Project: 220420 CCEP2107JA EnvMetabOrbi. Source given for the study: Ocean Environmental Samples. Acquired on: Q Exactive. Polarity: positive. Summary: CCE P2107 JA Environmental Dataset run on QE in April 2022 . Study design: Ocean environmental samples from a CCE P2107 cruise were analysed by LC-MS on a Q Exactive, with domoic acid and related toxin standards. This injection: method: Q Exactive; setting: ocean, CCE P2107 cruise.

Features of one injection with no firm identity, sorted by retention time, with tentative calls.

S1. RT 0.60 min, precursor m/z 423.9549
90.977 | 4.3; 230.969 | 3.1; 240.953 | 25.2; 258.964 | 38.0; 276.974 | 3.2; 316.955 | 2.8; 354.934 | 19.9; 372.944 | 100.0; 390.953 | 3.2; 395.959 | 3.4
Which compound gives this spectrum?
Reads as inorganic or metal-containing ion.

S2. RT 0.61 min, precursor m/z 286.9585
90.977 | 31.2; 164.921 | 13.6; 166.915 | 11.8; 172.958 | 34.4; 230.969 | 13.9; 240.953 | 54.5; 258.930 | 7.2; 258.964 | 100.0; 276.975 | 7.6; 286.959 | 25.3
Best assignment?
Reads as inorganic or metal-containing ion.

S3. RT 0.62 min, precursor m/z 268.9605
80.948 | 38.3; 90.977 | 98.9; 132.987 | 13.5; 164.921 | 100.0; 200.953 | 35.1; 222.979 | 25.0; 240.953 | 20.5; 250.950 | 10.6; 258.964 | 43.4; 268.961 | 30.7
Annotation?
Reads as inorganic or metal-containing ion.

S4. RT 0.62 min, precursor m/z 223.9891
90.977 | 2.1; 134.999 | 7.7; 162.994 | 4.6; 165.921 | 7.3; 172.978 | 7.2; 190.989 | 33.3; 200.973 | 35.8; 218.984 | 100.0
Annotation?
Reads as metal adduct ion.

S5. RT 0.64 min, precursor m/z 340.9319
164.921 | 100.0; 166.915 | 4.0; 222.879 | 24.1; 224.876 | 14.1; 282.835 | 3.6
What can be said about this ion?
Reads as inorganic or metal-containing ion.

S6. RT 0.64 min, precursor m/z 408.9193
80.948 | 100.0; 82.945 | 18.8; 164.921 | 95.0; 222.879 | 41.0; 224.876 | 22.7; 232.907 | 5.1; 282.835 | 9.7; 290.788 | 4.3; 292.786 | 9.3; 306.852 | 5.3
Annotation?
Reads as inorganic or metal-containing ion.

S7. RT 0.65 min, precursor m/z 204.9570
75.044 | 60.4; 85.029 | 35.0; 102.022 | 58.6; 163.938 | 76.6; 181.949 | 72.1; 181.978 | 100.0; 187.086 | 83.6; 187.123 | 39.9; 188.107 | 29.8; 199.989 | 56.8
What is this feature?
Reads as inorganic or metal-containing ion. This scan alone may not settle the call.

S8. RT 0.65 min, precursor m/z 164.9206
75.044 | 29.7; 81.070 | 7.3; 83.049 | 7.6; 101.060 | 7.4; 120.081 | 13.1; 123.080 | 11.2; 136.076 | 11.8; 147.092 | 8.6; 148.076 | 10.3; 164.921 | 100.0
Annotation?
No formula scored well. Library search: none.

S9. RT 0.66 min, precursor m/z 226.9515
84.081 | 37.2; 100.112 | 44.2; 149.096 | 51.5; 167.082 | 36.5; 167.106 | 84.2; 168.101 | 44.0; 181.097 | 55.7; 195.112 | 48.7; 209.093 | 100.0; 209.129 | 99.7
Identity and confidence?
Reads as inorganic or metal-containing ion. This scan alone may not settle the call.

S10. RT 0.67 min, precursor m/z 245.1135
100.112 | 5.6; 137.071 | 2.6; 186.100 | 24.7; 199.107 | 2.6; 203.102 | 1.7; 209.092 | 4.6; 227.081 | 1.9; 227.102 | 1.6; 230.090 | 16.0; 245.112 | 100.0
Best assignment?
Neutral losses: 2 H2O to 209.092, CH2O2 to 199.107. By mass alone: 137.071 C7H9N2O+, 100.112 C6H14N+. No formula scored well. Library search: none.

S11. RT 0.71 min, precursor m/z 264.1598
144.066 | 7.2 C6H10NO3+ (loss of C9H12); 190.122 | 1.5 C12H16NO+ (loss of C3H6O2); 196.097 | 2.5 C10H14NO3+ (loss of C5H8); 204.101 | 1.6 C12H14NO2+ (loss of C3H8O); 218.118 | 2.9 C13H16NO2+ (loss of C2H6O); 220.132 | 1.9; 232.097 | 1.5; 246.111 | 7.4; 246.152 | 2.7; 264.160 | 100.0 C15H22NO3+ (precursor)
Best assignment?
Best ion formula, uncertain: C15H22NO3+. This scan alone may not settle the call.

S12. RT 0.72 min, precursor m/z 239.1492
89.023 | 8.0 C3H5O3+ (loss of C7H18O3); 89.060 | 100.0 C4H9O2+ (loss of C6H14O4); 133.086 | 41.5 C6H13O3+ (loss of C4H10O3); 151.097 | 2.8; 177.113 | 3.5; 193.099 | 2.3; 195.125 | 2.1; 221.094 | 5.6; 221.129 | 4.3; 222.077 | 2.0
What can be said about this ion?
Likely pentaethylene glycol, OCCOCCOCCOCCOCCO or a close isomer (C10H22O6, [M+H]+).
Candidates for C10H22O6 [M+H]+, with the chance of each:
  pentaethylene glycol, OCCOCCOCCOCCOCCO: 42%
  other: 58%

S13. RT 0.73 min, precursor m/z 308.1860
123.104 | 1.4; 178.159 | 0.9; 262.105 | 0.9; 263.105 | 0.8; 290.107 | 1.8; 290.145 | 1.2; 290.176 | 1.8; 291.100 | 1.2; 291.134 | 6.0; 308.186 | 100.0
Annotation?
Best ion formula, uncertain: C17H26NO4+.

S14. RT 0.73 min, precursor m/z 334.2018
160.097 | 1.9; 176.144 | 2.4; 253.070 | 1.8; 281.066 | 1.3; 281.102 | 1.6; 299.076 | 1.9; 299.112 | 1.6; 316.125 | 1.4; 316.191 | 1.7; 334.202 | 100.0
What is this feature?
Best ion formula, uncertain: C19H28NO4+. This scan alone may not settle the call.

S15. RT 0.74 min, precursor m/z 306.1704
96.081 | 4.3 C6H10N+; 225.076 | 1.4; 228.138 | 1.7 C15H18NO+ (loss of C2H6O3); 256.133 | 2.1 C16H18NO2+ (loss of CH6O2); 262.216 | 2.2; 271.081 | 2.1; 274.145 | 4.9; 288.126 | 2.9; 288.160 | 3.6 C17H22NO3+ (loss of H2O); 306.170 | 100.0 C17H24NO4+ (precursor)
Which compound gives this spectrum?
Ion C17H24NO4+, likely [M+H]+ of C17H23NO4; structure open.
Candidates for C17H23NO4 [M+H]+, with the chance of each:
  COC1CC=C2CCN3CCCC4(O)COC(=O)C=C4C23C1: 18%
  other: 82%

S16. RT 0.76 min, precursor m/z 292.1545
99.044 | 1.3 C5H7O2+ (loss of C11H15NO2); 221.081 | 1.4 C12H13O4+ (loss of C4H9N); 239.092 | 2.3; 246.111 | 1.9; 247.057 | 1.5; 257.101 | 1.8; 274.109 | 2.8; 274.144 | 4.4 C16H20NO3+ (loss of H2O); 275.106 | 1.5; 292.155 | 100.0 C16H22NO4+ (precursor)
Identity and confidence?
Best ion formula, uncertain: C16H22NO4+.

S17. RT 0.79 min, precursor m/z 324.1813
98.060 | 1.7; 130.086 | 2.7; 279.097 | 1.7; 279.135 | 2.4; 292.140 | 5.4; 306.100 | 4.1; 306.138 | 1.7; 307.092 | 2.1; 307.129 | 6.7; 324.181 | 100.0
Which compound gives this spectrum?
Best ion formula, uncertain: C17H26NO5+. This ion alone may not settle the call.

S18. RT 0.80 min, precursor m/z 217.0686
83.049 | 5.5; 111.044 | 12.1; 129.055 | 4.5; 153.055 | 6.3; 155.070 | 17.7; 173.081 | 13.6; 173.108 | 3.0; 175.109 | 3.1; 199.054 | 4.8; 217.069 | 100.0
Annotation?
Ion C7H14NaO6+, likely [M+Na]+ of C7H14O6; structure open.

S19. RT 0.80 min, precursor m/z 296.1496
140.144 | 9.9 C9H18N+ (loss of C6H4O5); 149.096 | 5.4 C10H13O+ (loss of C5H9NO4); 250.144 | 8.7 C14H20NO3+ (loss of CH2O2); 251.105 | 5.7; 278.067 | 7.3; 278.103 | 12.3; 278.176 | 4.9; 279.099 | 7.8; 279.134 | 6.4; 296.149 | 100.0 C15H22NO5+ (precursor)
Best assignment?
Ion C15H22NO5+, likely [M+H]+ of C15H21NO5; structure open.

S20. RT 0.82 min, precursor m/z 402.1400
275.092 | 33.3 C15H15O5+ (loss of C2H9NO5); 293.103 | 21.6 C15H17O6+ (loss of C2H7NO4); 303.087 | 38.7 C16H15O6+ (loss of CH9NO4); 321.098 | 64.4 C16H17O7+ (loss of CH7NO3); 331.081 | 31.1 C17H15O7+ (loss of H9NO3); 331.119 | 23.7; 339.110 | 42.6; 349.093 | 71.7 C17H17O8+ (loss of 2 H2O + NH3); 367.104 | 100.0; 385.114 | 46.0 C17H21O10+ (loss of NH3)
What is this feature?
Ion formula C17H24NO10+; adduct and structure open.

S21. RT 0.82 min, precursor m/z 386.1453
259.097 | 35.9 C15H15O4+ (loss of C2H9NO5); 287.092 | 39.4 C16H15O5+ (loss of CH9NO4); 305.103 | 59.0 C16H17O6+ (loss of CH7NO3); 323.120 | 44.9; 333.098 | 77.1 C17H17O7+ (loss of 2 H2O + NH3); 341.134 | 34.4; 351.072 | 56.2; 351.110 | 100.0; 369.124 | 71.8; 386.140 | 33.9
What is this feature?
Ion formula C17H24NO9+; adduct and structure open.

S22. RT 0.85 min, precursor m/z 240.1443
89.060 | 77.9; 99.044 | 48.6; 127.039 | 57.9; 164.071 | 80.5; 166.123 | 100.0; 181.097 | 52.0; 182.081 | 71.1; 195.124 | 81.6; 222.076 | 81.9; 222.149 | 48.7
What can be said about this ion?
Best ion formula, uncertain: C9H22NO6+. The call may need more than this one scan.

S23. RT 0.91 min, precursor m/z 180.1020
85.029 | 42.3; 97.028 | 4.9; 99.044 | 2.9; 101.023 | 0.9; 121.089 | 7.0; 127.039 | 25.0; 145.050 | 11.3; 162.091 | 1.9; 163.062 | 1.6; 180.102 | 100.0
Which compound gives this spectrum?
By mass alone: 99.044 C5H7O2+, 97.028 C5H5O2+, 85.029 C4H5O2+. No formula scored well. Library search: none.

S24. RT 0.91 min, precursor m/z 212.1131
85.029 | 100.0 C4H5O2+ (loss of C3H13NO4); 97.029 | 10.4 C5H5O2+ (loss of C2H13NO4); 99.044 | 6.5 C5H7O2+ (loss of C2H11NO4); 127.039 | 57.7 C6H7O3+ (loss of CH11NO3); 134.105 | 21.1; 145.050 | 48.5 C6H9O4+ (loss of CH9NO2); 148.120 | 5.6; 152.115 | 15.6; 163.060 | 6.0 C6H11O5+ (loss of CH7NO); 180.087 | 9.4 C6H14NO5+ (loss of CH4O)
Annotation?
Tentatively Methyl beta-galactoside, COC1OC(CO)C(O)C(O)C1O or a related isomer (C7H14O6, [M+NH4]+).
Candidates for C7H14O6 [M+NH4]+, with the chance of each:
  Methyl beta-galactoside, COC1OC(CO)C(O)C(O)C1O: 13%
  1-(5-hydroxy-4-methoxy-1,3-dioxan-2-yl)ethane-1,2-diol, COC1OC(C(O)CO)OCC1O: 5%
  other: 82%

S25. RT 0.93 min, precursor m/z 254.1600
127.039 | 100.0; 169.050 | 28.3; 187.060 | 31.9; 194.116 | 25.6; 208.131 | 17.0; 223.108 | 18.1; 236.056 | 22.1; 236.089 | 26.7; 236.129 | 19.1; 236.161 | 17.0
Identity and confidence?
Best ion formula, uncertain: C10H24NO6+. The call may need more than this one scan.

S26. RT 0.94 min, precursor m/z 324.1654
87.044 | 27.8 C4H7O2+; 111.044 | 22.9 C6H7O2+; 130.086 | 68.9 C6H12NO2+ (loss of C7H14O6); 274.128 | 30.6 C12H20NO6+ (loss of CH6O2); 279.134 | 29.6; 292.139 | 100.0 C12H22NO7+ (loss of CH4O); 306.102 | 44.6; 306.141 | 31.3; 307.091 | 29.1; 307.128 | 59.0
What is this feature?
Best ion formula, uncertain: C13H26NO8+.

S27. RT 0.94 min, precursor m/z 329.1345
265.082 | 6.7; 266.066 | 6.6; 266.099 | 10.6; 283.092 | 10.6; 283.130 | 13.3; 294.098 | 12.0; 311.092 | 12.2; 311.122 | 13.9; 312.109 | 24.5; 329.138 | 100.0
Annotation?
Neutral losses: NH3 to 312.109, H2O + NH3 to 294.098, CH2O2 to 283.130, C2H6O to 283.092. No formula scored well. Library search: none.

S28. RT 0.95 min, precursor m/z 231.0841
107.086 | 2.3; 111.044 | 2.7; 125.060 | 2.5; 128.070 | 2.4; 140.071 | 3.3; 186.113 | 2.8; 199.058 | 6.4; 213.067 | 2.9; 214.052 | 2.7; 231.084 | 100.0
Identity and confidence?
Neutral losses: CH4O to 199.058. By mass alone: 140.071 C7H10NO2+, 128.070 C6H10NO2+, 107.086 C8H11+. No formula scored well. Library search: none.

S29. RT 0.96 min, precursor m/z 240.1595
85.029 | 2.2 C4H5O2+ (loss of C9H17NO); 89.060 | 2.0; 95.049 | 4.2 C6H7O+ (loss of C7H15NO2); 164.071 | 4.9; 166.123 | 10.7 C10H16NO+ (loss of C3H6O2); 181.097 | 2.3; 182.081 | 14.9 C9H12NO3+ (loss of C4H10); 222.076 | 2.1; 222.148 | 1.9 C13H20NO2+ (loss of H2O); 240.160 | 100.0 C13H22NO3+ (precursor)
Which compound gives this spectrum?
Best ion formula, uncertain: C13H22NO3+.

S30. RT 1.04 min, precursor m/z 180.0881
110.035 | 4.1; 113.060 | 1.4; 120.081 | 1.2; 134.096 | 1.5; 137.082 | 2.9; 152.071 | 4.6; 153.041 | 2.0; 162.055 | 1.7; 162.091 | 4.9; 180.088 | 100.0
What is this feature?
Ion C7H10N5O+, likely [M+H]+ of C7H9N5O; structure open.

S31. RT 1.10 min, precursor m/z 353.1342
100.112 | 11.9 C6H14N+; 289.117 | 13.4; 307.092 | 9.2 C14H15N2O6+ (loss of C2H6O); 307.129 | 11.1 C15H19N2O5+ (loss of CH2O2); 317.112 | 16.9; 335.087 | 17.2; 335.124 | 52.1 C16H19N2O6+ (loss of H2O); 335.163 | 8.6; 336.114 | 19.9; 353.135 | 100.0 C16H21N2O7+ (precursor)
Which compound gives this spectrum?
Best ion formula, uncertain: C16H21N2O7+.

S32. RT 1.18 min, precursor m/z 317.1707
100.112 | 7.1 C6H14N+; 102.091 | 5.5 C5H12NO+; 103.095 | 2.9; 186.100 | 9.1; 230.090 | 8.9; 245.113 | 100.0 C10H17N2O5+ (loss of C4H8O); 300.112 | 3.1
Best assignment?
Ion C14H25N2O6+, likely [M+H]+ of C14H24N2O6; structure open. Class: Carboxylic acids and derivatives.

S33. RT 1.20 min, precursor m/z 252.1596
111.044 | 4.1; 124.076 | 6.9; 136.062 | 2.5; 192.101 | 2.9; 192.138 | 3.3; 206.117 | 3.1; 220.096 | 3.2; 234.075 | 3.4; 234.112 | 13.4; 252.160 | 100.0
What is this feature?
Best ion formula, uncertain: C14H22NO3+.

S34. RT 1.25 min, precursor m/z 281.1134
217.099 | 7.9; 219.114 | 5.7; 235.108 | 9.5 C12H15N2O3+ (loss of CH2O2); 237.124 | 4.8 C12H17N2O3+ (loss of CO2); 245.093 | 11.1 C13H13N2O3+ (loss of 2 H2O); 245.130 | 10.6; 263.103 | 39.3 C13H15N2O4+ (loss of H2O); 263.139 | 22.8; 264.085 | 7.2; 281.114 | 100.0 C13H17N2O5+ (precursor)
What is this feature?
Ion formula C13H17N2O5+; adduct and structure open. This scan alone may not settle the call.
